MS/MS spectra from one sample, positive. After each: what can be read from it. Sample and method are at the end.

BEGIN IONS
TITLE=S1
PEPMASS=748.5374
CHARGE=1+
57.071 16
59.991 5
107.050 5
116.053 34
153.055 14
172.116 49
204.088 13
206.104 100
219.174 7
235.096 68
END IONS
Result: Fragments with one fitting formula: 153.055 C8H9O3+, 57.071 C4H9+. No formula scored well. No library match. Eluted at 0.0 min.

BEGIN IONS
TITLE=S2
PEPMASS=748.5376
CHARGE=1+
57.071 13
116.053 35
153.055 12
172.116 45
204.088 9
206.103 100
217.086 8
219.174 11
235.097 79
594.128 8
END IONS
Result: Fragments with one fitting formula: 153.055 C8H9O3+, 57.071 C4H9+. No formula scored well. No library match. Eluted at 0.2 min.

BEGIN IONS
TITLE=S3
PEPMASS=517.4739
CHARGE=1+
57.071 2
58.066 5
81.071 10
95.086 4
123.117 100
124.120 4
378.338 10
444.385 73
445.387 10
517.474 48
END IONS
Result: Fragments with one fitting formula: 123.117 C9H15+, 81.071 C6H9+. Ranked ion formulas (unconfirmed): C33H61N2O2+ (61% of fragment height). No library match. Eluted at 0.8 min.

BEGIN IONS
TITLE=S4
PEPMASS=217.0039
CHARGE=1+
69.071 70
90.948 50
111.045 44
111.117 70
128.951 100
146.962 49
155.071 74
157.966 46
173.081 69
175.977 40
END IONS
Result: Reads as inorganic or metal-containing ion. Estimated probability 0.80. Eluted at 0.8 min.

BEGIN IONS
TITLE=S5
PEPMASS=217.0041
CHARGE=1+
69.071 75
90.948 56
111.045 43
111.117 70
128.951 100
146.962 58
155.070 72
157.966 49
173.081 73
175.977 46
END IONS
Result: Reads as inorganic or metal-containing ion. Estimated probability 0.80. Eluted at 0.8 min.

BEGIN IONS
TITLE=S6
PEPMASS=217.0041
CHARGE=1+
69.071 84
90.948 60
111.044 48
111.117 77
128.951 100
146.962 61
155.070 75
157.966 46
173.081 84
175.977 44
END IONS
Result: Reads as inorganic or metal-containing ion. Estimated probability 0.80. Eluted at 0.8 min.

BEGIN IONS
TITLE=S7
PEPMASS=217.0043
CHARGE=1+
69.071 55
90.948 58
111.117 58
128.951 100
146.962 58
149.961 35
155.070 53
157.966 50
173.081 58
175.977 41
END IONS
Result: Reads as inorganic or metal-containing ion. Estimated probability 0.80. Eluted at 0.9 min.

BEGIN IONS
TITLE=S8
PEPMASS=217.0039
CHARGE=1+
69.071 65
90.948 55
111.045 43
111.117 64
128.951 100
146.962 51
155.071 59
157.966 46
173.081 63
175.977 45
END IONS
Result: Reads as inorganic or metal-containing ion. Estimated probability 0.80. Eluted at 0.9 min.

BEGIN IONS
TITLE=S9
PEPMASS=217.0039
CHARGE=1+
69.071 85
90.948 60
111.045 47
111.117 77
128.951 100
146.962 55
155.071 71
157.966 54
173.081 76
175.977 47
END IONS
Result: Reads as inorganic or metal-containing ion. Estimated probability 0.80. Eluted at 0.9 min.

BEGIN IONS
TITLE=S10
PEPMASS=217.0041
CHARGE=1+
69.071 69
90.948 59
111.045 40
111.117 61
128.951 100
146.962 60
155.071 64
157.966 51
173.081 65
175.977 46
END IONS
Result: Reads as inorganic or metal-containing ion. Estimated probability 0.80. Eluted at 0.9 min.

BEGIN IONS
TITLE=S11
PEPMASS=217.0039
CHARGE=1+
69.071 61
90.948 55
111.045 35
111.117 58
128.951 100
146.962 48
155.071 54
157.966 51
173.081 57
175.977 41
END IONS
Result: Reads as inorganic or metal-containing ion. Estimated probability 0.80. Eluted at 0.9 min.

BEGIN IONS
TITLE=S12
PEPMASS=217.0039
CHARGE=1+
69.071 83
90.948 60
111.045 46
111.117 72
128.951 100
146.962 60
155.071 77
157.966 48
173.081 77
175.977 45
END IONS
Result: Reads as inorganic or metal-containing ion. Estimated probability 0.80. Eluted at 1.0 min.

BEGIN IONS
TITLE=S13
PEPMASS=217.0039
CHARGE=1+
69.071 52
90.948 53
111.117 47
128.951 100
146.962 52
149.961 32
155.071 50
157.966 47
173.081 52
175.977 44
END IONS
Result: Reads as inorganic or metal-containing ion. Estimated probability 0.80. Eluted at 1.0 min.

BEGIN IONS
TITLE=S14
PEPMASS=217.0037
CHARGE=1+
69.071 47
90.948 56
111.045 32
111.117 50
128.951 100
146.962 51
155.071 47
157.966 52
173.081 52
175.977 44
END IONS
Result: Reads as inorganic or metal-containing ion. Estimated probability 0.80. Eluted at 1.0 min.

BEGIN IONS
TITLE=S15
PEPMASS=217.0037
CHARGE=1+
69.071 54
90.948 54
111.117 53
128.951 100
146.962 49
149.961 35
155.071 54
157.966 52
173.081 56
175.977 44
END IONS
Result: Reads as inorganic or metal-containing ion. Estimated probability 0.80. Eluted at 1.0 min.

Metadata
Source given for the study: environmental samples
Method: hydroxyl derivatization
Title: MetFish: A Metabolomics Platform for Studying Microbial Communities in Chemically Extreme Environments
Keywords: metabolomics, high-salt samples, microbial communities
